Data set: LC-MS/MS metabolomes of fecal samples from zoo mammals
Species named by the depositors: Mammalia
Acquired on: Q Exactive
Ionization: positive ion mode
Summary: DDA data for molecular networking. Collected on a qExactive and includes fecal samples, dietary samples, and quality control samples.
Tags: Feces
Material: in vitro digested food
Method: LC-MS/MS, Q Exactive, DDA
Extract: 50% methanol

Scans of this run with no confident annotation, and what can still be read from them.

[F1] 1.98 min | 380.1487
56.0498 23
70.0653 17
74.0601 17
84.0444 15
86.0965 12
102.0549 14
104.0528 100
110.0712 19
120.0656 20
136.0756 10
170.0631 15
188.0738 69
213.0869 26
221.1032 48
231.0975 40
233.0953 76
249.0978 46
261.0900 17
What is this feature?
Main product ions: 249.0978 C10H17O7+, 233.0953 C9H17N2O3S+, 231.0975 C9H15N2O5+, 213.0869 C9H13N2O4+, 188.0738 C8H14NO2S+, 104.0528 C4H10NS+. Tentatively Met-Glu-Thr, CSCCC(N)C(=O)NC(CCC(=O)O)C(=O)NC(C(=O)O)C(C)O or a related isomer (C14H25N3O7S, [M+H]+). (p = 0.52).
Ranked candidates for C14H25N3O7S [M+H]+: Met-Glu-Thr, CSCCC(N)C(=O)NC(CCC(=O)O)C(=O)NC(C(=O)O)C(C)O (12%); Glu-Met-Thr, CSCCC(NC(=O)C(N)CCC(=O)O)C(=O)NC(C(=O)O)C(C)O (3%); something else (85%)

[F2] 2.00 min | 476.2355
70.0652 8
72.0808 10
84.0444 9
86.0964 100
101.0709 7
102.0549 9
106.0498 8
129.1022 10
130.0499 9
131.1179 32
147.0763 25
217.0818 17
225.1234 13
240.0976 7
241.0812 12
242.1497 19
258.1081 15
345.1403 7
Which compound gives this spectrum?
Ion C19H34N5O9+, likely [M+H]+ of C19H33N5O9; structure open. A better scan would help confirm this. (p = 0.78).
Ranked candidates for C19H33N5O9 [M+H]+: CCC(C)C(N)C(=O)NC(CC(N)=O)C(=O)NC(CCC(=O)O)C(=O)NC(C(=O)O)C(C)O (in silico) (11%); something else (89%)

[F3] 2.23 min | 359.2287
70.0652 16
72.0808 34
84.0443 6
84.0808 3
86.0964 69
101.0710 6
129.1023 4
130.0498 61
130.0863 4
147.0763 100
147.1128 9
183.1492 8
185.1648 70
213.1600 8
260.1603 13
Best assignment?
Assigned ions: 185.1648 C10H21N2O+, 147.0763 C5H11N2O3+. Tentatively Leu-Val-Gln, CC(C)CC(N)C(=O)NC(C(=O)NC(CCC(N)=O)C(=O)O)C(C)C or a related isomer (C16H30N4O5, [M+H]+). Likely class: Polypeptides. (p = 0.51)

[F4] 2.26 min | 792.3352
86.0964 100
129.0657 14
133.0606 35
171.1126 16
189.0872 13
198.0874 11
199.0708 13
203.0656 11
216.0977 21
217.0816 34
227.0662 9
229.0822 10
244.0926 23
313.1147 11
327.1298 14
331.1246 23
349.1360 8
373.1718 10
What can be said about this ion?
Small ions: 171.1126 C8H15N2O2+, 129.0657 C5H9N2O2+, 86.0964 C5H12N+. Possible markers: 86.0964 (leucine or isoleucine immonium).

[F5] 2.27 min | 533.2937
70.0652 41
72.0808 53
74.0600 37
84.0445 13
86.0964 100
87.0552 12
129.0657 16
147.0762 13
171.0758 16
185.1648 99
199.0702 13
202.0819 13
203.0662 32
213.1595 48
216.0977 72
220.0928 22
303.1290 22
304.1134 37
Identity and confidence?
Small ions: 129.0657 C5H9N2O2+, 86.0964 C5H12N+, 74.0600 C3H8NO+, 72.0808 C4H10N+, 70.0652 C4H8N+. Possible markers: 86.0964 (leucine or isoleucine immonium), 70.0652 (proline immonium).

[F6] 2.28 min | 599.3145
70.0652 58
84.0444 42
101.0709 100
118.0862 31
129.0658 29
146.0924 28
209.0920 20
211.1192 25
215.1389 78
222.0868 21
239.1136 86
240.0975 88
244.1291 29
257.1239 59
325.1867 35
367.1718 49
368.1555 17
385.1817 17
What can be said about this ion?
Peaks explained: 240.0975 C10H14N3O4+, 239.1136 C10H15N4O3+, 215.1389 C10H19N2O3+, 101.0709 C4H9N2O+. Ion formula probably C25H43N8O9+. (p = 0.77)

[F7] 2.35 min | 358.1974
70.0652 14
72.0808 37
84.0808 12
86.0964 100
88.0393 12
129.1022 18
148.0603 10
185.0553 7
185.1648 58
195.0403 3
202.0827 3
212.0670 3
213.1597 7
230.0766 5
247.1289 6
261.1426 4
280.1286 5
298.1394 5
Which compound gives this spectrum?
Fragments: 185.1648 C10H21N2O+, 86.0964 C5H12N+. Ion formula probably C16H28N3O6+. (p = 0.69)

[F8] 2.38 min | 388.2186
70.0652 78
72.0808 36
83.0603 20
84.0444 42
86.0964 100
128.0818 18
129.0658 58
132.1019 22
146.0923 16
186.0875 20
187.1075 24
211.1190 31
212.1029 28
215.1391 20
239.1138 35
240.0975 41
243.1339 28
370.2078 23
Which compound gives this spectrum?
Precursor loses H2O to 370.2078. Main product ions: 86.0964 C5H12N+, 70.0652 C4H8N+. Tentatively Gln-Gln-Leu, CC(C)CC(NC(=O)C(CCC(N)=O)NC(=O)C(N)CCC(N)=O)C(=O)O or a related isomer (C16H29N5O6, [M+H]+). Likely class: Polypeptides. (p = 0.51).
Ranked candidates for C16H29N5O6 [M+H]+: Gln-Gln-Leu, CC(C)CC(NC(=O)C(CCC(N)=O)NC(=O)C(N)CCC(N)=O)C(=O)O (43%); Gln-Gln-Ile, CCC(C)C(NC(=O)C(CCC(N)=O)NC(=O)C(N)CCC(N)=O)C(=O)O (10%); something else (47%)

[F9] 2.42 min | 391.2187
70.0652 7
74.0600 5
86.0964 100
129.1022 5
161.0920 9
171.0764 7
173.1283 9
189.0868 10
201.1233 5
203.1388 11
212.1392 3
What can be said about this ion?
Small ions: 173.1283 C8H17N2O2+, 171.0764 C7H11N2O3+, 161.0920 C6H13N2O3+, 86.0964 C5H12N+, 70.0652 C4H8N+. Possible markers: 86.0964 (leucine or isoleucine immonium). Candidate ion formulas, none certain: C16H31N4O7+, score 0.47.

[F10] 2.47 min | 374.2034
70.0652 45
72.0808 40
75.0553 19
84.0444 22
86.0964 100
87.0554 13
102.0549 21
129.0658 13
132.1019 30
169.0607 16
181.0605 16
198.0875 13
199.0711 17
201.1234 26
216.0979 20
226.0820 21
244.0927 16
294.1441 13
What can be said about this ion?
Ion C15H28N5O6+, likely [M+H]+ of C15H27N5O6; structure open. Likely class: Polypeptides. A better scan would help confirm this. (p = 0.89)

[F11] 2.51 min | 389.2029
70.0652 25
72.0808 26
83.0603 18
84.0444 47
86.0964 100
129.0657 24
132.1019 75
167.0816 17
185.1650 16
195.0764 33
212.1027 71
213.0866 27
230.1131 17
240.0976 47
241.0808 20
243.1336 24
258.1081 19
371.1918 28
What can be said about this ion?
Precursor loses H2O to 371.1918. Ion C16H29N4O7+, likely [M+H]+ of C16H28N4O7; structure open. A better scan would help confirm this. (p = 0.90)

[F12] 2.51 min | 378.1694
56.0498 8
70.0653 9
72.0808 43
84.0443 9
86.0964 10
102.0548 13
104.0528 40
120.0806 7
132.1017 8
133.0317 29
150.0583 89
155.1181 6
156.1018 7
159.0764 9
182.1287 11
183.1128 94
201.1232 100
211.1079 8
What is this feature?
Assigned ions: 201.1232 C9H17N2O3+, 183.1128 C9H15N2O2+, 150.0583 C5H12NO2S+. Tentatively Glu-Val-Met, CSCCC(NC(=O)C(NC(=O)C(N)CCC(=O)O)C(C)C)C(=O)O or a related isomer (C15H27N3O6S, [M+H]+). (p = 0.54).
Ranked candidates for C15H27N3O6S [M+H]+: Glu-Val-Met, CSCCC(NC(=O)C(NC(=O)C(N)CCC(=O)O)C(C)C)C(=O)O (54%); something else (46%)

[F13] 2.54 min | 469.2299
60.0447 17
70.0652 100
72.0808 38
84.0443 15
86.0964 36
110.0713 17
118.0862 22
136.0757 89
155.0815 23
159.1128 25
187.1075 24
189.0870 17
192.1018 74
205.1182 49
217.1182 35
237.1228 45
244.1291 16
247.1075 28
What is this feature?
Small ions: 159.1128 C7H15N2O2+, 136.0757 C8H10NO+, 86.0964 C5H12N+, 72.0808 C4H10N+, 70.0652 C4H8N+. Possible markers: 136.0757 (tyrosine immonium), 86.0964 (leucine or isoleucine immonium), 70.0652 (proline immonium).

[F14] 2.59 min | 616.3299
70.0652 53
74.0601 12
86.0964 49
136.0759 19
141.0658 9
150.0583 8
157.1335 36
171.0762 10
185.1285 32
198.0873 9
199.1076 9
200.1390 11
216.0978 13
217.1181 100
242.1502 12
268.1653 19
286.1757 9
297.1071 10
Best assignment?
Ion formula probably C26H46N7O10+. Another ion of the same compound would help confirm this. (p = 0.87)

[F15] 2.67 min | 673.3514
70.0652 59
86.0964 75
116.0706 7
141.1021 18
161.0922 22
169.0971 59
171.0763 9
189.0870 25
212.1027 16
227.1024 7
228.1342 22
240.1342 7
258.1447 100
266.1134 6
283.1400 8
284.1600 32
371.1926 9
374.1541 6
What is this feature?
Small ions: 169.0971 C8H13N2O2+, 161.0922 C6H13N2O3+, 141.1021 C7H13N2O+, 86.0964 C5H12N+, 70.0652 C4H8N+. Possible markers: 86.0964 (leucine or isoleucine immonium), 70.0652 (proline immonium).
